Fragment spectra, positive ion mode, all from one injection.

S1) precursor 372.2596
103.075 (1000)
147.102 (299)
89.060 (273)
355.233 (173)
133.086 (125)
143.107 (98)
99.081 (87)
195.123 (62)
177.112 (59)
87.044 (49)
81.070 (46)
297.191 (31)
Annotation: Losses from the precursor: NH3 to 355.233. Main product ions: 355.233 C16H35O8+, 147.102 C7H15O3+, 143.107 C8H15O2+, 103.075 C5H11O2+, 99.081 C6H11O+, 89.060 C4H9O2+. Likely COCCOCCOCCOCCOCCOCCOCCOC (C16H34O8, [M+NH4]+). Likely class: Organooxygen compounds. RT 4.4 min.
Structure candidates for C16H34O8 [M+NH4]+, most likely first: COCCOCCOCCOCCOCCOCCOCCOC (0.78) | other (0.22)

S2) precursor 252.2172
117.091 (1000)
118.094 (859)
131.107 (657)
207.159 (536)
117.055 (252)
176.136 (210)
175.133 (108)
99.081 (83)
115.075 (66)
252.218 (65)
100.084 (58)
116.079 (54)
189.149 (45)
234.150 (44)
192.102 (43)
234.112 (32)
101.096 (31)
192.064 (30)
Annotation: Losses from the precursor: C2H7N to 207.159. Assigned ions: 207.159 C10H23O4+, 175.133 C9H19O3+, 131.107 C7H15O2+, 117.091 C6H13O2+, 117.055 C5H9O3+, 99.081 C6H11O+. C12H30NO4+; most likely C12H26O4 as [M+NH4]+. No structure assigned. RT 4.5 min.

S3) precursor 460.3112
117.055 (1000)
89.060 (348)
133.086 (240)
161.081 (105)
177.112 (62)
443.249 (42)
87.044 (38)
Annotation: Fragment formulas: 117.055 C5H9O3+, 89.060 C4H9O2+. C20H46NO10+; most likely C20H42O10 as [M+NH4]+. No structure assigned. Likely class: Organooxygen compounds. RT 4.5 min.

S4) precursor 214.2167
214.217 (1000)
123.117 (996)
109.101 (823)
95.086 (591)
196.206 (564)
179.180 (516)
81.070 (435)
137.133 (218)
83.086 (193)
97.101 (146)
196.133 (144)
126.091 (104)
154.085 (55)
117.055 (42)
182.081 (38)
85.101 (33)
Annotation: Losses from the precursor: H2O to 196.206, H2O + NH3 to 179.180. Fragment formulas: 196.206 C13H26N+, 179.180 C13H23+, 137.133 C10H17+, 109.101 C8H13+, 95.086 C7H11+, 81.070 C6H9+. C13H28NO+; most likely C13H27NO as [M+H]+. No structure assigned. RT 4.6 min.

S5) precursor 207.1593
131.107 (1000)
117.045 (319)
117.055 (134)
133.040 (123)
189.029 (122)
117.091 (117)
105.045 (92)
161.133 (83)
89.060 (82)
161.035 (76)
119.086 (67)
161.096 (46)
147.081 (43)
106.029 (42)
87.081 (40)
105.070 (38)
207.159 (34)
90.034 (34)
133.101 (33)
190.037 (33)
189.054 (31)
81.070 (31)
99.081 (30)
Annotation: C10H23O4+; most likely C10H22O4 as [M+H]+. No structure assigned. Likely class: Organooxygen compounds. This scan alone may not settle the call. RT 4.7 min.

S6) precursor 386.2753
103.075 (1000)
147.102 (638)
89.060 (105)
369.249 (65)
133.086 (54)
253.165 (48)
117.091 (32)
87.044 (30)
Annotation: Fragments: 147.102 C7H15O3+, 103.075 C5H11O2+, 89.060 C4H9O2+. [M+NH4]+ of C17H36O8; a weak lead is 1,3-bis[2-[2-(2-methoxyethoxy)ethoxy]ethoxy]propane, COCCOCCOCCOCCCOCCOCCOCCOC or something close to it. Likely class: Organooxygen compounds. RT 4.9 min.

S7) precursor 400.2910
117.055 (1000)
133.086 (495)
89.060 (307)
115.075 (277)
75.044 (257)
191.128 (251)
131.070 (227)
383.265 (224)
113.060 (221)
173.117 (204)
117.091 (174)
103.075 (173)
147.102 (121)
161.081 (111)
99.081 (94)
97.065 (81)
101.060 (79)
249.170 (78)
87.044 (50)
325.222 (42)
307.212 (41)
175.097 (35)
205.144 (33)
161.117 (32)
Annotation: Losses from the precursor: NH3 to 383.265. C18H42NO8+; most likely C18H38O8 as [M+NH4]+. No structure assigned. This scan alone may not settle the call. RT 5.1 min.

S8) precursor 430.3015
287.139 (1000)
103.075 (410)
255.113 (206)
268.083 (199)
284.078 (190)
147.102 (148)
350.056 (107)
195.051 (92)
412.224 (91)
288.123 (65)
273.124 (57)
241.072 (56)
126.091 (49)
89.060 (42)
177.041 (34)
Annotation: Ion formula C19H44NO9+; adduct and structure open. This scan alone may not settle the call. Some main peaks are unassigned, so the spectrum may be mixed. RT 5.2 min.

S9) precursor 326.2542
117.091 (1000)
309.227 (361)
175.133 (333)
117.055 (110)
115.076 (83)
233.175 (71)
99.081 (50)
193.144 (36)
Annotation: Losses from the precursor: NH3 to 309.227. Peaks explained: 309.227 C15H33O6+, 117.091 C6H13O2+. [M+NH4]+ of C15H32O6; a weak lead is PPG (5), CC(O)COC(C)COC(C)COC(C)COC(C)CO or something close to it. Likely class: Organooxygen compounds. RT 5.4 min.
Structure candidates for C15H32O6 [M+NH4]+, most likely first: PPG (5), CC(O)COC(C)COC(C)COC(C)COC(C)CO (0.33) | OCCCOCCCOCCCOCCCOCCCO (0.22) | CC(O)COCC(C)OCC(C)OCC(C)OCC(C)O (in silico) (0.06) | CC(O)COC(C)COCC(C)OCC(C)OCC(C)O (0.04) | CC(O)COCC(C)OC(C)COCC(C)OC(C)CO (0.03) | other (0.32)

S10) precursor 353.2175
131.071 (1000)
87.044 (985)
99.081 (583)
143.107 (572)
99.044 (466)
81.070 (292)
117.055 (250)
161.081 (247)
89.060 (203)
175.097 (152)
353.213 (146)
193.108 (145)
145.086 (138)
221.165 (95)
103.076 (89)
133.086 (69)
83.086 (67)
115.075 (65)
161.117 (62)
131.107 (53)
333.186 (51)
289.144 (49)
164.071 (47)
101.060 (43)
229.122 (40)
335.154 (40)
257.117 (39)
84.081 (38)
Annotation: C16H33O8+; most likely C16H32O8 as [M+H]+. No structure assigned. RT 5.4 min.

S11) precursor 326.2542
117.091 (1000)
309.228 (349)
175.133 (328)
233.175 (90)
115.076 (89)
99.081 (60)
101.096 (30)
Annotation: Losses from the precursor: NH3 to 309.228. Assigned ions: 309.228 C15H33O6+, 233.175 C12H25O4+, 175.133 C9H19O3+, 117.091 C6H13O2+. [M+NH4]+ of C15H32O6; a weak lead is PPG (5), CC(O)COC(C)COC(C)COC(C)COC(C)CO or something close to it. Likely class: Organooxygen compounds. RT 5.5 min.
Structure candidates for C15H32O6 [M+NH4]+, most likely first: PPG (5), CC(O)COC(C)COC(C)COC(C)COC(C)CO (0.33) | OCCCOCCCOCCCOCCCOCCCO (0.22) | CC(O)COCC(C)OCC(C)OCC(C)OCC(C)O (in silico) (0.06) | CC(O)COC(C)COCC(C)OCC(C)OCC(C)O (0.04) | CC(O)COCC(C)OC(C)COCC(C)OC(C)CO (0.03) | other (0.32)

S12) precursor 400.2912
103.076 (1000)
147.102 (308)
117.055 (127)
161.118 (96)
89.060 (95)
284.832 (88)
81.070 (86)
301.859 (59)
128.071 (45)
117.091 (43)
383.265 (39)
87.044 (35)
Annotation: Fragments: 147.102 C7H15O3+, 117.055 C5H9O3+, 103.076 C5H11O2+. [M+NH4]+ of C18H38O8; a weak lead is 1,4-bis[2-[2-(2-methoxyethoxy)ethoxy]ethoxy]butane, COCCOCCOCCOCCCCOCCOCCOCCOC or something close to it. Likely class: Organooxygen compounds. RT 5.5 min.

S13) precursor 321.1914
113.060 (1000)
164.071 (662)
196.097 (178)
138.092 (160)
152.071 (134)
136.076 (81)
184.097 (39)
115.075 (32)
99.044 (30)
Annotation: Ion formula C15H29O7+; adduct and structure open. Another ion of the same compound would help confirm this. Some main peaks are unassigned, so the spectrum may be mixed. RT 5.6 min.

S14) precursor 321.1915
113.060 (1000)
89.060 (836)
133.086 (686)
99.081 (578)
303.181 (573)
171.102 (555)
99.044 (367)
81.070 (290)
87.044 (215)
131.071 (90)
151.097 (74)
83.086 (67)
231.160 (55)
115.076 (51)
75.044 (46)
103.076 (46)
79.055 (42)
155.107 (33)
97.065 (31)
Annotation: Losses from the precursor: H2O to 303.181. Main product ions: 113.060 C6H9O2+, 99.081 C6H11O+, 89.060 C4H9O2+. C15H29O7+; most likely C15H28O7 as [M+H]+. No structure assigned. RT 5.7 min.

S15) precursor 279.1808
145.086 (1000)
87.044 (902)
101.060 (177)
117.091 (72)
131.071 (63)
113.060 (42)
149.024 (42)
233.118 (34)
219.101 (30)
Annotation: Fragments: 145.086 C7H13O3+, 101.060 C5H9O2+, 87.044 C4H7O2+. C13H27O6+; most likely C13H26O6 as [M+H]+. No structure assigned. RT 5.7 min.

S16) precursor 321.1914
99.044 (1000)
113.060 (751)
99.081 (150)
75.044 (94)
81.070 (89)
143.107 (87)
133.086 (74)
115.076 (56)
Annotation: Assigned ions: 143.107 C8H15O2+, 113.060 C6H9O2+, 99.081 C6H11O+, 99.044 C5H7O2+, 81.070 C6H9+, 75.044 C3H7O2+. C15H29O7+; most likely C15H28O7 as [M+H]+. No structure assigned. RT 5.8 min.
Structure candidates for C15H28O7 [M+H]+, most likely first: C=CCOCC(O)COCC(O)COCC(O)COCC=C (0.19) | C=CC(=O)OC(C)COCC(COCC(C)O)OCC(C)O (0.06) | 1,3-bis[(2,2-dimethyl-1,3-dioxan-5-yl)oxy]propan-2-ol, CC1(C)OCC(OCC(O)COC2COC(C)(C)OC2)CO1 (0.04) | C=CCOCC(O)COCC(COCC=C)OCC(O)CO (0.04) | 1,3-bis[(2,2-dimethyl-1,3-dioxolan-4-yl)methoxy]propan-2-ol, CC1(C)OCC(COCC(O)COCC2COC(C)(C)O2)O1 (0.03) | other (0.64)

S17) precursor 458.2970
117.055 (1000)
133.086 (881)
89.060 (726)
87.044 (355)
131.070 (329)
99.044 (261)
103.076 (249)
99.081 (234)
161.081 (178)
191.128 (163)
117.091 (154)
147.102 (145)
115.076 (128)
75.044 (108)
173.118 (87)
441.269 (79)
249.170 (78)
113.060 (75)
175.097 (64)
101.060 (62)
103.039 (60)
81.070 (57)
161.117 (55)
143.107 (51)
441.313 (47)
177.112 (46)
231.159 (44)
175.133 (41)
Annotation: C20H44NO10+; most likely C20H40O10 as [M+NH4]+. No structure assigned. This scan alone may not settle the call. RT 5.9 min.

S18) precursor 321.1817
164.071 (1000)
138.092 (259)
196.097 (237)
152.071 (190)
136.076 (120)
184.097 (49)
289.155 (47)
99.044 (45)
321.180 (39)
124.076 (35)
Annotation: C17H25N2O4+; most likely C17H24N2O4 as [M+H]+. No structure assigned. This scan alone may not settle the call. RT 5.9 min.

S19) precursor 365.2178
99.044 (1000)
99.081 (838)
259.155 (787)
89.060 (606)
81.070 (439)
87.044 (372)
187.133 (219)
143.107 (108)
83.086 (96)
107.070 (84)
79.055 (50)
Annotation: C17H33O8+; most likely C17H32O8 as [M+H]+. No structure assigned. RT 6.0 min.

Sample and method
Source given for the study: environmental samples
Mass spectrometer: Q Exactive
Run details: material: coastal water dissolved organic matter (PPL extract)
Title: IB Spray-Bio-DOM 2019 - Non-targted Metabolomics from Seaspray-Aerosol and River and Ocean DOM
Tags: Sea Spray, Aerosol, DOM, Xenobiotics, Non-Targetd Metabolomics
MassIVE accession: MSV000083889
